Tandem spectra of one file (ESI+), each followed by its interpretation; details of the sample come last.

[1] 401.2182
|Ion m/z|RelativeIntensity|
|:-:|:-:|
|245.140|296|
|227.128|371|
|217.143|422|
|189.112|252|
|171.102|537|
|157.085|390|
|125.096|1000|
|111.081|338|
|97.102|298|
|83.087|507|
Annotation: Tentative composition C20H33O8+. This ion alone may not settle the call. (p = 0.87). It comes off at 313 s.
Peaks:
245.140 C12H21O5+
227.128 C12H19O4+
217.143 C11H21O4+
189.112 C9H17O4+
171.102 C9H15O3+
157.085 C8H13O3+
125.096 C8H13O+
111.081 C7H11O+
97.102 C7H13+
83.087 C6H11+

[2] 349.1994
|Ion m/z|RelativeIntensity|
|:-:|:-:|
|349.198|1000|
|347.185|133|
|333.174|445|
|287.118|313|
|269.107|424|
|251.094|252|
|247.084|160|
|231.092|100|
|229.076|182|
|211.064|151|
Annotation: Tentative composition C18H30NaO5+. This scan alone may not settle the call. Some main peaks are unassigned, so the spectrum may be mixed. It comes off at 315 s.

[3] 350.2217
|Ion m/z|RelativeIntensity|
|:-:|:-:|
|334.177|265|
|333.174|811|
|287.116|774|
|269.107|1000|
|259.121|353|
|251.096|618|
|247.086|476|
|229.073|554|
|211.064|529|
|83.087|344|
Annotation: Fragments with one fitting formula: 83.087 C6H11+. No confident formula. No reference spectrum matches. It comes off at 317 s.

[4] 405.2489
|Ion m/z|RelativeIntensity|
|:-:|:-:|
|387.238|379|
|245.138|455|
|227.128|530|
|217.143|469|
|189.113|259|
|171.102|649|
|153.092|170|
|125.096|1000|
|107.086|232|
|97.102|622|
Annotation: Tentative composition C20H37O8+. It comes off at 318 s.
Peaks:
387.238 C20H35O7+ loss of H2O
245.138 C12H21O5+
227.128 C12H19O4+
217.143 C11H21O4+
189.113 C9H17O4+
171.102 C9H15O3+
153.092 C9H13O2+
125.096 C8H13O+
107.086 C8H11+
97.102 C7H13+

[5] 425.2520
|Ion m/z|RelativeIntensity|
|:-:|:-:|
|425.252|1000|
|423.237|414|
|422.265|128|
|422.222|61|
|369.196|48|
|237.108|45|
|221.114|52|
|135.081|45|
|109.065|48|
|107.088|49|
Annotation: No confident formula. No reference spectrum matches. It comes off at 319 s.

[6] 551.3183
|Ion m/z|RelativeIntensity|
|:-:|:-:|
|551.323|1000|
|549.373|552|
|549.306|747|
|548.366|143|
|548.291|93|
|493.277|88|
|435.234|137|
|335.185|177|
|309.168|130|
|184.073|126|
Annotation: Tentative composition C28H48NaO9+. It comes off at 320 s.

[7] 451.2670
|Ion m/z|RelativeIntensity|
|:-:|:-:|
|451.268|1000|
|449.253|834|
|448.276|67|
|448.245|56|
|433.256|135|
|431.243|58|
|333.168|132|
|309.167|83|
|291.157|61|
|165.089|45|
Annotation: Tentative composition C23H40NaO7+. This scan alone may not settle the call. It comes off at 321 s.

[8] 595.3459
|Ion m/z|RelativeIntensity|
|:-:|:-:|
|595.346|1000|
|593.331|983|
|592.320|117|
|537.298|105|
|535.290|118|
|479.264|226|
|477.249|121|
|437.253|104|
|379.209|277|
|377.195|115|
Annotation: Tentative composition C30H52NaO10+. It comes off at 323 s.

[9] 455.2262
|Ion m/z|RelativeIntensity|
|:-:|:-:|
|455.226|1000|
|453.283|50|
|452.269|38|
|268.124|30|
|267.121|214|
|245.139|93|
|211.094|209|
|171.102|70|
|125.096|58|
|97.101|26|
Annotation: Tentative composition C21H36NaO9+. It comes off at 324 s.
Peaks:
455.226 C21H36NaO9+ precursor
211.094 C9H16NaO4+
171.102 C9H15O3+
125.096 C8H13O+
97.101 C7H13+

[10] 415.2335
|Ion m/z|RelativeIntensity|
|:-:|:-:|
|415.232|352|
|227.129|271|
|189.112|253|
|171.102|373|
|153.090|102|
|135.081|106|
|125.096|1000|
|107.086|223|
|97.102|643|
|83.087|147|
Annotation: Tentative composition C21H35O8+. (p = 0.67). It comes off at 324 s.
Peaks:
415.232 C21H35O8+ precursor
227.129 C12H19O4+
189.112 C9H17O4+
171.102 C9H15O3+
153.090 C9H13O2+
135.081 C9H11O+
125.096 C8H13O+
107.086 C8H11+
97.102 C7H13+
83.087 C6H11+

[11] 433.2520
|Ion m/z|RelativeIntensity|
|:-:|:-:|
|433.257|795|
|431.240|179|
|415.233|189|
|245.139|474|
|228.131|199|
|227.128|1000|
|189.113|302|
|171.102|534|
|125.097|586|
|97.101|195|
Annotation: Fragments with one fitting formula: 97.101 C7H13+. No confident formula. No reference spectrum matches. It comes off at 326 s.

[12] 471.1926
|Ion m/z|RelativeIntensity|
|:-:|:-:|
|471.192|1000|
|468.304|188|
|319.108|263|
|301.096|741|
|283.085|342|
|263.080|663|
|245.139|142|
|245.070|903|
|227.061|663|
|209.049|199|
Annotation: Candidate ion formulas, none certain: C28H27N2O5+, score 0.24; C21H32N2O8P+, score 0.08. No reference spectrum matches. It comes off at 328 s.

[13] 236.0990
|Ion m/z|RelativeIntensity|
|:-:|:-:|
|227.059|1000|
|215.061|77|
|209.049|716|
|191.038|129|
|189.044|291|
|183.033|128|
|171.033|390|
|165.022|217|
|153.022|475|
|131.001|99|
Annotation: Likely calcium adduct ion: CaC8H22NO2S+. (p = 0.66). It comes off at 328 s.

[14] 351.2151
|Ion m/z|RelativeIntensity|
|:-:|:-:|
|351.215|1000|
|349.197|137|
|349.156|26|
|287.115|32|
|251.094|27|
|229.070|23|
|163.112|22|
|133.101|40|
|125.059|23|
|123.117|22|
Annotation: Tentative composition C20H31O5+. This scan alone may not settle the call. It comes off at 331 s.

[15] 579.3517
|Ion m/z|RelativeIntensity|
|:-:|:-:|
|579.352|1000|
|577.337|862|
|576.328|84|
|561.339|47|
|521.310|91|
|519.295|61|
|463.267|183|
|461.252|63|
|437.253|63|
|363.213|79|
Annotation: Candidate ion formulas, none certain: C32H51O9+, score 0.53; C30H52NaO9+, score 0.35. If right, neutral C32H50O9, [M+H]+. Under C32H51O9+: fragments: 561.339 C32H49O8+, 521.310 C29H45O8+, 519.295 C29H43O8+, 463.267 C26H39O7+, 461.252 C26H37O7+, 437.253 C24H37O7+, 363.213 C21H31O5+. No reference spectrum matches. It comes off at 334 s.

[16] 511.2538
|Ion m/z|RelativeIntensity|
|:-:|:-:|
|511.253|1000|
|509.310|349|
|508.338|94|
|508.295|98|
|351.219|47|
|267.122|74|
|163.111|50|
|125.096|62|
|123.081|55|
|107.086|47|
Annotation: Tentative composition C24H40NaO10+. This scan alone may not settle the call. (p = 0.70). It comes off at 334 s.
Peaks:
511.253 C24H40NaO10+ precursor
351.219 C20H31O5+
123.081 C8H11O+
107.086 C8H11+

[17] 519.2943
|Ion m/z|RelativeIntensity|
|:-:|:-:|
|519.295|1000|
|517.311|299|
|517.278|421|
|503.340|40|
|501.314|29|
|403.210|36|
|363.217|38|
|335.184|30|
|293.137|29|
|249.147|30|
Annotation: Tentative composition C27H44NaO8+. This scan alone may not settle the call. It comes off at 336 s.

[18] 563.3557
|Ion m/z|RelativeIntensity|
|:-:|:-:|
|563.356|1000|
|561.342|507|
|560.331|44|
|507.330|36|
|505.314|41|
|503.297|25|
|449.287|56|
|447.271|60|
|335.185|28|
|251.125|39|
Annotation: Tentative composition C30H52NaO8+. This scan alone may not settle the call. It comes off at 339 s.

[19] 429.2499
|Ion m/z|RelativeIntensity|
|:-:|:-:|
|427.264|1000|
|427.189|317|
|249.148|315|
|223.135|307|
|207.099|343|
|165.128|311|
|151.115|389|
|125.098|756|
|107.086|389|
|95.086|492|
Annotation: C22H37O8+; most likely C22H36O8 as [M+H]+. No structure assigned. This scan alone may not settle the call. (p = 0.85). It comes off at 340 s.
Peaks:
249.148 C15H21O3+
223.135 C13H19O3+
165.128 C11H17O+
125.098 C8H13O+
107.086 C8H11+
95.086 C7H11+

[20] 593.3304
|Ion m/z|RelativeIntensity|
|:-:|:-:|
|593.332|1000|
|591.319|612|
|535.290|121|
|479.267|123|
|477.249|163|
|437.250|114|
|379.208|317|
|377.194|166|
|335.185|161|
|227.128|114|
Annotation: C30H50NaO10+; most likely C30H50O10 as [M+Na]+. No structure assigned. (p = 0.71). It comes off at 341 s.
Peaks:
593.332 C30H50NaO10+ precursor
477.249 C24H38NaO8+

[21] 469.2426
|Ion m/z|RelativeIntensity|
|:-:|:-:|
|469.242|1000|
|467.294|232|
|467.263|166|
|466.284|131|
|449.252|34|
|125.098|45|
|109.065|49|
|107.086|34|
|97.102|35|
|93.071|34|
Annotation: Tentative composition C22H38NaO9+. (p = 0.50). It comes off at 342 s.
Peaks:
469.242 C22H38NaO9+ precursor
125.098 C8H13O+
109.065 C7H9O+
107.086 C8H11+
97.102 C7H13+
93.071 C7H9+

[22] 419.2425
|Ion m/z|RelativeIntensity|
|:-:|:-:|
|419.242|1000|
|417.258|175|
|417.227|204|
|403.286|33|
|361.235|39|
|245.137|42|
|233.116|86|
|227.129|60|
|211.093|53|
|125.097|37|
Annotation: Tentative composition C24H35O6+. This scan alone may not settle the call. It comes off at 345 s.

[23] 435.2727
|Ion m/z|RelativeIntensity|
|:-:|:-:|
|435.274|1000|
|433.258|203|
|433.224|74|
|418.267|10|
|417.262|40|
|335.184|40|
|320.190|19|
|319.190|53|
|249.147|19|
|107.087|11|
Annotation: Tentative composition C23H40NaO6+. This scan alone may not settle the call. It comes off at 345 s.

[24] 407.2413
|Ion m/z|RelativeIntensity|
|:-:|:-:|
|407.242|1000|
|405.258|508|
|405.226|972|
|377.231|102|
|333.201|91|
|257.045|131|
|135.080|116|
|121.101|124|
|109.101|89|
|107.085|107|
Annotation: Tentative composition C21H36NaO6+. This scan alone may not settle the call. It comes off at 346 s.

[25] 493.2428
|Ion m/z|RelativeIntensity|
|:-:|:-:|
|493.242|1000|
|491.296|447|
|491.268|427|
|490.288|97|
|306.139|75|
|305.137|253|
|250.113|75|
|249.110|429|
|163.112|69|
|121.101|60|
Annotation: C24H38NaO9+; most likely C24H38O9 as [M+Na]+. No structure assigned. This scan alone may not settle the call. (p = 0.77). It comes off at 349 s.
Peaks:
493.242 C24H38NaO9+ precursor
163.112 C11H15O+

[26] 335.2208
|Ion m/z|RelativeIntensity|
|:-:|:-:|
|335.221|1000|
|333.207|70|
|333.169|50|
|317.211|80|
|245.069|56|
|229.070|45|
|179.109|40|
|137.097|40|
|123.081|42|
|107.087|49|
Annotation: Tentative composition C20H31O4+. This scan alone may not settle the call. It comes off at 349 s.

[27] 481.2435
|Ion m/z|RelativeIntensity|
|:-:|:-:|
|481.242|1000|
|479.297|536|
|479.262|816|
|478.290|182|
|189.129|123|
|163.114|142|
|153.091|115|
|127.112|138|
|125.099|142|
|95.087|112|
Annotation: Fragments with one fitting formula: 95.087 C7H11+. No confident formula. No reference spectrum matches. It comes off at 353 s.

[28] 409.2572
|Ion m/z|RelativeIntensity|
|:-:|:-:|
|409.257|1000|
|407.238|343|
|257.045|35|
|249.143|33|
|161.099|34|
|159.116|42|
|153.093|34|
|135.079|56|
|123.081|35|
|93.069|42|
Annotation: Tentative composition C21H38NaO6+. This scan alone may not settle the call. It comes off at 357 s.

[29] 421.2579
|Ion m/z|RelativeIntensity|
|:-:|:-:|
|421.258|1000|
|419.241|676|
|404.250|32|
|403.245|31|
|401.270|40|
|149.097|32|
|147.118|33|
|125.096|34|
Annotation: C22H38NaO6+; most likely C22H38O6 as [M+Na]+. No structure assigned. It comes off at 361 s.

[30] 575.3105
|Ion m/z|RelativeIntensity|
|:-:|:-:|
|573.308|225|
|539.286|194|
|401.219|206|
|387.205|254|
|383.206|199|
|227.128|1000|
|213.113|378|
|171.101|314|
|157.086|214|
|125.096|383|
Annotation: Tentative composition C28H47O12+. It comes off at 362 s.
Peaks:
539.286 C28H43O10+ loss of 2 H2O
401.219 C20H33O8+
387.205 C19H31O8+
383.206 C20H31O7+
227.128 C12H19O4+
213.113 C11H17O4+
171.101 C9H15O3+
157.086 C8H13O3+
125.096 C8H13O+

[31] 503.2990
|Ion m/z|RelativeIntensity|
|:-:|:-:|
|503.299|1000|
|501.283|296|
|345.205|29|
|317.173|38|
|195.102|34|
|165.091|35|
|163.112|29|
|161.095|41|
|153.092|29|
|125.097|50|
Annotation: Tentative composition C27H44NaO7+. It comes off at 363 s.

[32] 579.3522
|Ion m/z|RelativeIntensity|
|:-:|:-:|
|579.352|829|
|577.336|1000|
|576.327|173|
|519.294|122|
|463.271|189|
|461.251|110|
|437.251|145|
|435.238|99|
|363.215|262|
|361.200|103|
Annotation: Candidate ion formulas, none certain: C32H51O9+, score 0.64; C30H52NaO9+, score 0.27. If right, neutral C32H50O9, [M+H]+. Under C32H51O9+: fragments: 519.294 C29H43O8+, 463.271 C26H39O7+, 461.251 C26H37O7+, 437.251 C24H37O7+, 435.238 C24H35O7+, 363.215 C21H31O5+, 361.200 C21H29O5+. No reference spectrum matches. It comes off at 364 s.

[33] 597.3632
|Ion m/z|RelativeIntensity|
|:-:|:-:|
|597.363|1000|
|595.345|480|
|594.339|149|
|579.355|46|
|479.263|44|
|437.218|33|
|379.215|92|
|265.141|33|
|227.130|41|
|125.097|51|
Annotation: Tentative composition C33H49N4O6+. This scan alone may not settle the call. It comes off at 364 s.

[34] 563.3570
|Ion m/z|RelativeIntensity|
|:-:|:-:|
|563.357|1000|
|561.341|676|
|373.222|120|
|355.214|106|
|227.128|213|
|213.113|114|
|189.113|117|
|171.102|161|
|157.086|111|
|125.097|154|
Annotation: Candidate ion formulas, none certain: C32H51O8+, score 0.11. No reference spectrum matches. It comes off at 365 s.

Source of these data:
Organism or sample type: Homo sapiens
Acquired on: maXis
Study design: Human fecal samples analysed by untargeted LC-MS metabolomics.
Preparation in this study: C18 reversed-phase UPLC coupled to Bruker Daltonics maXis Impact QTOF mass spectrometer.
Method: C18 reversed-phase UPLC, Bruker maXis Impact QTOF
Material: feces
Project: ONR - Human- QTOF
Tags: human, fecal
Repository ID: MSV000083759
